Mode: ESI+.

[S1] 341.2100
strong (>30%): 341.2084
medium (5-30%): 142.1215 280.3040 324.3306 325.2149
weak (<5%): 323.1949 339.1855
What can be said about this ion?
The ion is C20H30NaO3+. This ion alone may not settle the call. Observed at 5.9 min.

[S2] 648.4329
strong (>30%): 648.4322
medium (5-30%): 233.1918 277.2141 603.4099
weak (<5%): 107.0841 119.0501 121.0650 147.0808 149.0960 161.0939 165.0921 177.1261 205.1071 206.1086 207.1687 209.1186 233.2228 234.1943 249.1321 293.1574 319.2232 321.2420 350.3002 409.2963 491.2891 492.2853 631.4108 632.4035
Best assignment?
The ion is C33H62NO11+. A better scan would help confirm this. Confidence 0.95. Observed at 6.5 min.
Candidates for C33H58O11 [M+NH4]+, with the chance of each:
  CCCCCCCCc1ccc(OCCOCCOCCOCCOCCOCCOCCOCCOCCC(=O)O)cc1: 17%
  CCCCCCCCc1ccc(OCCOCCOCCOCCOCCOCCOCCOCCOCC(=O)OC)cc1: 8%
  other: 75%
Annotated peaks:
  119.0501 C8H7O+
  121.0650 C8H9O+
  147.0808 C10H11O+
  149.0960 C10H13O+
  177.1261 C12H17O+
  205.1071 C9H17O5+
  206.1086 C16H14+•
  209.1186 C15H15N+•
  249.1321 C11H21O6+
  277.2141 C18H29O2+
  293.1574 C13H25O7+
  321.2420 C20H33O3+
  409.2963 C24H41O5+
  603.4099 C32H59O10+ (CH3NO lost)
  632.4035 C32H58NO11+ (CH4 lost)
  648.4322 C33H62NO11+ precursor

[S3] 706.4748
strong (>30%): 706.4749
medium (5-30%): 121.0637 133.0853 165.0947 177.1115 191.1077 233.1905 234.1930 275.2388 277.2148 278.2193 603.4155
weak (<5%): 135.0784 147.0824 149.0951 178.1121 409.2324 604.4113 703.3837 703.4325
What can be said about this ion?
Best ion formula, uncertain: C36H68NO12+. A better scan would help confirm this. Confidence 0.77. Observed at 6.3 min.
Annotated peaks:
  121.0637 C8H9O+
  133.0853 C6H13O3+
  149.0951 C10H13O+
  177.1115 C8H17O4+
  191.1077 C12H15O2+
  233.1905 C16H25O+
  277.2148 C18H29O2+
  603.4155 C35H57NO7+•
  706.4749 C36H68NO12+ precursor

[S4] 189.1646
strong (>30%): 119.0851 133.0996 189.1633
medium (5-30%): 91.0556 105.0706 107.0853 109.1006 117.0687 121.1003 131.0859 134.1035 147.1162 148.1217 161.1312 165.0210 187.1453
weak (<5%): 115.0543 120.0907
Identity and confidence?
The ion is C14H21+. A better scan would help confirm this. Confidence 0.98. Observed at 5.4 min.
Annotated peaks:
  105.0706 C8H9+ (C6H12 lost)
  107.0853 C8H11+ (C6H10 lost)
  109.1006 C8H13+ (C6H8 lost)
  119.0851 C9H11+ (C5H10 lost)
  121.1003 C9H13+ (C5H8 lost)
  131.0859 C10H11+ (C4H10 lost)
  147.1162 C11H15+ (C3H6 lost)
  189.1633 C14H21+ precursor

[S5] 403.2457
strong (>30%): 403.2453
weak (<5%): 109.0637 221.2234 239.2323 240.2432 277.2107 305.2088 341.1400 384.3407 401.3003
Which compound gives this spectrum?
Best ion formula, uncertain: C22H36NaO5+. Observed at 5.0 min.

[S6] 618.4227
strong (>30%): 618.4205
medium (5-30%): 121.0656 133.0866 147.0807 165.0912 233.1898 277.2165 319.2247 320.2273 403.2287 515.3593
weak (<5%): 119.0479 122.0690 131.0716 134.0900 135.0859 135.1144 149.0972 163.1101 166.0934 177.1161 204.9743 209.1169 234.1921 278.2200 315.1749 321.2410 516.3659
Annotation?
Best ion formula, uncertain: C32H60NO10+. Confidence 0.61. Observed at 6.4 min.
Candidates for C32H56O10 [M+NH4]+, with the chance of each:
  CCCCCCCCc1ccc(OCCOCCOCCOCCOCCOCCOCCOCCC(=O)OC)cc1: 21%
  COC(=O)CCOCCOCCOCCOCCOCCOCCOCCOc1ccc(C(C)(C)CC(C)(C)C)cc1 (in silico): 4%
  other: 75%
Annotated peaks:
  121.0656 C8H9O+
  133.0866 C6H13O3+
  147.0807 C10H11O+
  165.0912 C10H13O2+
  209.1169 C12H17O3+
  233.1898 C16H25O+
  277.2165 C18H29O2+
  315.1749 C23H23O+
  319.2247 C20H31O3+
  321.2410 C20H33O3+
  515.3593 C28H51O8+ (C4H9NO2 lost)
  516.3659 C31H50NO5+ (CH10O5 lost)
  618.4205 C32H60NO10+ precursor

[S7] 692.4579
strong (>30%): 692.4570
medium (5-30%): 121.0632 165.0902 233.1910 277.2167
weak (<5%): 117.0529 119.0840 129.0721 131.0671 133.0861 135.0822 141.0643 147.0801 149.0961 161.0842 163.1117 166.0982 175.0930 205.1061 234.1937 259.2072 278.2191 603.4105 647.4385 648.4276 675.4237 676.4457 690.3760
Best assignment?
Best ion formula, uncertain: C35H66NO12+. Confidence 0.60. Observed at 6.4 min.
Annotated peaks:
  133.0861 C6H13O3+
  147.0801 C10H11O+
  149.0961 C10H13O+
  161.0842 C10H11NO+•
  163.1117 C11H15O+
  165.0902 C10H13O2+
  166.0982 C10H14O2+•
  205.1061 C9H17O5+
  233.1910 C16H25O+
  259.2072 C18H27O+
  277.2167 C18H29O2+
  603.4105 C32H59O10+ (C3H7NO2 lost)
  647.4385 C34H63O11+ (CH3NO lost)
  648.4276 C33H62NO11+ (C2H4O lost)
  692.4570 C35H66NO12+ precursor

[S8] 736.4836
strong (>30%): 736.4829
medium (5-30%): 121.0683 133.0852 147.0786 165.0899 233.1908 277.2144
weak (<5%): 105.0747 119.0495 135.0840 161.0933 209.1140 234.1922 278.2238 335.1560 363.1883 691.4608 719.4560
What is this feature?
Neutral losses: NH3 to 719.4560, CH3NO to 691.4608. Observed at 6.3 min.

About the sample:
Sample origin: Cyanobacteria
MS platform: maXis
Data set: Cyanobacteria Plate 32 33 34
Keywords: cyanobacterial extracts
